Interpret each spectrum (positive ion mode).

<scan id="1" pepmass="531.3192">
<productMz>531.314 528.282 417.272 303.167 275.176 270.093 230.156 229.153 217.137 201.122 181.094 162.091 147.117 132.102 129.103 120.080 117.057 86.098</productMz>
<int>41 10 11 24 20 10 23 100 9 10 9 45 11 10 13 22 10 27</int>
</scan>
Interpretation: Small ions: 147.117 C11H15+, 132.102 C6H14NO2+, 129.103 C6H13N2O+, 120.080 C8H10N+. Possible markers: 120.080 (phenylalanine immonium). RT 232 s.

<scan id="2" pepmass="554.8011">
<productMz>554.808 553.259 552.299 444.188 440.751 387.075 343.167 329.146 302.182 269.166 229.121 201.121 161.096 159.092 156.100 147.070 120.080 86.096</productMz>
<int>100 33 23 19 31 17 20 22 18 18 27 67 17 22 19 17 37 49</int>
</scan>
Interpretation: Small ions: 159.092 C10H11N2+, 120.080 C8H10N+, 86.096 C5H12N+. Possible markers: 159.092 (tryptophan immonium), 120.080 (phenylalanine immonium), 86.096 (leucine or isoleucine immonium). RT 246 s.

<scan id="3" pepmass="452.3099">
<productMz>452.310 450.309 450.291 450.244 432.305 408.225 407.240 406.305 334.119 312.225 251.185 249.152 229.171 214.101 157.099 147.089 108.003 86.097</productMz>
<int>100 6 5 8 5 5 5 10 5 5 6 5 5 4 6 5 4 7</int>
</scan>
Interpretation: Best ion formula, uncertain: C24H42N3O5+. This scan alone may not settle the call. RT 273 s.

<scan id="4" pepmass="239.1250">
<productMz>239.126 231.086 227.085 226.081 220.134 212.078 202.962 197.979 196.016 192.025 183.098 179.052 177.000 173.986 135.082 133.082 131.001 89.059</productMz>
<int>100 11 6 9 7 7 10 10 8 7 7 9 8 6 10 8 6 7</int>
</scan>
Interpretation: Best ion formula, uncertain: C11H20NaO4+. Another ion of the same compound would help confirm this. RT 302 s.

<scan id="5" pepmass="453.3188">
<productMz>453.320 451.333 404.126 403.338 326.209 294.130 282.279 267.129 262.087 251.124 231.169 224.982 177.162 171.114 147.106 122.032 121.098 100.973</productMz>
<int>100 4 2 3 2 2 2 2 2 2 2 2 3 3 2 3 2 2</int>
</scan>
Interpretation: The ion is C24H46NaO6+. Another ion of the same compound would help confirm this. RT 366 s.

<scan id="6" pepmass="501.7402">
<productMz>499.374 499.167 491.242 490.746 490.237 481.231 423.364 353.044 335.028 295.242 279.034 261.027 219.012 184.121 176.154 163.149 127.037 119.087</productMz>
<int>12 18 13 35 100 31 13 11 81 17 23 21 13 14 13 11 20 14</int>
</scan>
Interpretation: Small ions: 163.149 C12H19+. RT 392 s.

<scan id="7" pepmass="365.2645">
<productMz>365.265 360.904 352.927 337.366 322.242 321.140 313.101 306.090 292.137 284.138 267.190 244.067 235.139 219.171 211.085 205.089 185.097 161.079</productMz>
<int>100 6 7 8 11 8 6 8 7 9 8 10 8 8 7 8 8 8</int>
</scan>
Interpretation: Best ion formula, uncertain: C20H38NaO4+. Another ion of the same compound would help confirm this. RT 426 s.

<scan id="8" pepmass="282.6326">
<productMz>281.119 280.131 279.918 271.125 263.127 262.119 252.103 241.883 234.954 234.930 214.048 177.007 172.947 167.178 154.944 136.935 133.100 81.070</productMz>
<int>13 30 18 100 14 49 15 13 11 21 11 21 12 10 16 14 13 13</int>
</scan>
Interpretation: Small ions: 81.070 C6H9+. RT 483 s.

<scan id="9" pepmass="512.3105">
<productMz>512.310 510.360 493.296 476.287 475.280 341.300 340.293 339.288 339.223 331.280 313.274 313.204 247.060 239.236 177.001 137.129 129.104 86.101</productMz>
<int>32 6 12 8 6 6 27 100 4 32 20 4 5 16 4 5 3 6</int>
<ann>"C25H48NNaO6P+ (precursor)" "" "" "" "" "" "" "" "" "" "C19H37O3+" "" "" "C16H31O+" "" "" "" ""</ann>
</scan>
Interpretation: A weak lead: LPE O-20:3, C25H48NO6P, [M+Na]+. Another ion of the same compound would help confirm this. RT 495 s.

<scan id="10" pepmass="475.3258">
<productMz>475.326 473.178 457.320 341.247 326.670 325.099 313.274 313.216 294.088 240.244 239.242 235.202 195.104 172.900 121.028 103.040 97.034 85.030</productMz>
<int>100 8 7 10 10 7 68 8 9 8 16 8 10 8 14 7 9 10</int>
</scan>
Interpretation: Best ion formula, uncertain: C25H47O8+. RT 496 s.

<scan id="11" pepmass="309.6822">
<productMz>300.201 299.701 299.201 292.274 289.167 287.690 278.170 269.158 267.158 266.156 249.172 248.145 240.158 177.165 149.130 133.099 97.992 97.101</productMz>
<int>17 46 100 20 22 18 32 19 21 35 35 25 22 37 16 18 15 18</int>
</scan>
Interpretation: Small ions: 97.101 C7H13+. RT 514 s.

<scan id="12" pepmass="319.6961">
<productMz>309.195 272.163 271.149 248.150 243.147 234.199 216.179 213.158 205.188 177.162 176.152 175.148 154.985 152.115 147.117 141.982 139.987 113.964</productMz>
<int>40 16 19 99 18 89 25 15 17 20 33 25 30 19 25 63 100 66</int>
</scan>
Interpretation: Unassigned. RT 518 s.

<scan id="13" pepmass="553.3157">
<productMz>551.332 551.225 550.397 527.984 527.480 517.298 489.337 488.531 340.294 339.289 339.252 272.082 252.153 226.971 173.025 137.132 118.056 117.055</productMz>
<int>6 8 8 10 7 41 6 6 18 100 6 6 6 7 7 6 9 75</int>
<ann>"" "" "" "" "" "" "" "" "" "C21H39O3+" "C20H35O4+" "" "" "" "" "C10H17+" "" "C5H9O3+"</ann>
</scan>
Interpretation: Best ion formula, uncertain: C26H50O10P+. RT 531 s.

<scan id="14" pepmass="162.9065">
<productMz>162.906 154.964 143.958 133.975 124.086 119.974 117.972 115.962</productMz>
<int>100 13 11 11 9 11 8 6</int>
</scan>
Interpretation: Likely inorganic or metal-containing ion. RT 719 s.

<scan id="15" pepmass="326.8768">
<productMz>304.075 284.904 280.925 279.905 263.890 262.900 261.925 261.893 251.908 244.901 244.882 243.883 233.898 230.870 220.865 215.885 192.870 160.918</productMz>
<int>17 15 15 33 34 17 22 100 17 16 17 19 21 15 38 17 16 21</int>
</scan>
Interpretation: Likely inorganic or metal-containing ion. RT 758 s.

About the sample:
Organism: Mus musculus
MS platform: maXis
Preparation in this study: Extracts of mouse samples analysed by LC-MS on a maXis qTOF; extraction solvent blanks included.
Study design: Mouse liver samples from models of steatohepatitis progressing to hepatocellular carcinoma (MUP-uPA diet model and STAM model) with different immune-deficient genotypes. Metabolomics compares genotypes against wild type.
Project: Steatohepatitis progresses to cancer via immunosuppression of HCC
